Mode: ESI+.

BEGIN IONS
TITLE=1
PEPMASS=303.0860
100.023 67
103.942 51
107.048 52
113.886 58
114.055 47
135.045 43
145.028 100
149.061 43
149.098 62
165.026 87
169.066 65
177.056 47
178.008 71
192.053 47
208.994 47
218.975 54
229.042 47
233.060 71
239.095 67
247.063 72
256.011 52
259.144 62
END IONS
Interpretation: Tentative composition C16H15O6+. Much of the strong signal is not assigned to this ion. Eluted at 2.7 min. Collision energy 15.

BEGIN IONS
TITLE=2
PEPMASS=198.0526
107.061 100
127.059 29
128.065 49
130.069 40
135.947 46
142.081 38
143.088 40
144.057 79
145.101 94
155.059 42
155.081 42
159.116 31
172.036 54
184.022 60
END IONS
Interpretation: Composition C10H9NNaO2+; not identified further. This ion alone may not settle the call. Much of the strong signal is not assigned to this ion. Eluted at 2.8 min. Collision energy 15.

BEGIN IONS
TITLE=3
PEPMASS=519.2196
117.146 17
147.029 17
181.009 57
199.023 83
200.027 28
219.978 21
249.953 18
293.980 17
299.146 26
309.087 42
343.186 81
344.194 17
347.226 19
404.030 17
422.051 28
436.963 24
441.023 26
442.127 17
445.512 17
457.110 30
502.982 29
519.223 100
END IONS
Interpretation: Tentative composition C25H36NaO10+. Eluted at 2.8 min. Collision energy 15.

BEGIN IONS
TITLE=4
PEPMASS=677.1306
106.915 2
153.017 3
199.021 4 C6H8NaO6+
257.306 3
325.067 74
326.069 9
439.305 2
472.376 2
483.415 3
489.794 3
498.470 2
501.099 100 C22H22NaO12+
502.100 17
502.862 2
503.101 5
526.181 2
529.193 2
599.972 2
603.952 3
614.572 3
629.547 4
677.131 9 C28H30NaO18+ precursor
END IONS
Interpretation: Tentative composition C28H30NaO18+. Eluted at 2.7 min. Collision energy 15.

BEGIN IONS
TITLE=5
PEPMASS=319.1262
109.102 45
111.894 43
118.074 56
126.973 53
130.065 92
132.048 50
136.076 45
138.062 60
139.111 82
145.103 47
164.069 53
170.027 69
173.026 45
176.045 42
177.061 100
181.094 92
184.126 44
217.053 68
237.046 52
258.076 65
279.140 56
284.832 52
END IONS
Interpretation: Composition C14H20N2NaO5+; not identified further. This scan alone may not settle the call. Eluted at 2.7 min. Collision energy 15.

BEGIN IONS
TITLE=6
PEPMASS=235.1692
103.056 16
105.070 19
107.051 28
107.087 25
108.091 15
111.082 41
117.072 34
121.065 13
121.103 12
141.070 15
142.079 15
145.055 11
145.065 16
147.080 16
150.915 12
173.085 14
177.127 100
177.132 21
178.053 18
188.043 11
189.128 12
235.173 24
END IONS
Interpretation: Tentative composition C15H23O2+. Eluted at 2.8 min. Collision energy 15.

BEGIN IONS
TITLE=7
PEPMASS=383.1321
117.036 6
123.047 6
134.067 5
145.028 22 C9H5O2+
149.064 12
153.019 100 C7H5O4+
154.022 14
154.026 6
177.053 42 C10H9O3+
177.059 11
178.059 16
179.036 7
180.035 5
201.055 7 C12H9O3+
207.014 6 C6H7O8+
207.097 9
226.963 8
228.028 5
233.087 6
302.952 5
303.086 39 C16H15O6+ (C2H8O3 lost)
317.396 6
END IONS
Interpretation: Tentative composition C18H23O9+. This spectrum alone may not be enough to confirm it. The spectrum may be mixed. Eluted at 2.9 min. Collision energy 15.
Chance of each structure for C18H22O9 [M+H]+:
Ethyl chlorogenate, CCOC(=O)C1(O)CC(O)C(O)C(OC(=O)C=Cc2ccc(O)c(O)c2)C1: 28%
Ethyl 4-O-caffeoylquinate, CCOC(=O)C1(O)CC(O)C(OC(=O)C=Cc2ccc(O)c(O)c2)C(O)C1: 4%
something else: 68%

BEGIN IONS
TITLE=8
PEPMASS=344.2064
105.070 17 C8H9+
107.052 8
109.102 14 C8H13+
119.086 88 C9H11+
123.079 13
129.069 11 C10H9+
132.060 6
137.097 62 C9H13O+
138.101 12
144.101 25 C7H14NO2+
147.081 100 C10H11O+
148.083 10
161.127 5
165.092 14 C10H13O2+
169.102 6 C13H13+
179.848 7
207.011 5
232.062 5
288.088 6
313.979 6
322.991 7
344.206 70 C17H30NO6+ precursor
END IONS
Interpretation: A weak lead: CAR 10:2;O2, C17H29NO6, [M+H]+. This scan alone may not settle the call. Eluted at 2.9 min. Collision energy 15.

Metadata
Instrument: Waters SYNAPT G2-S
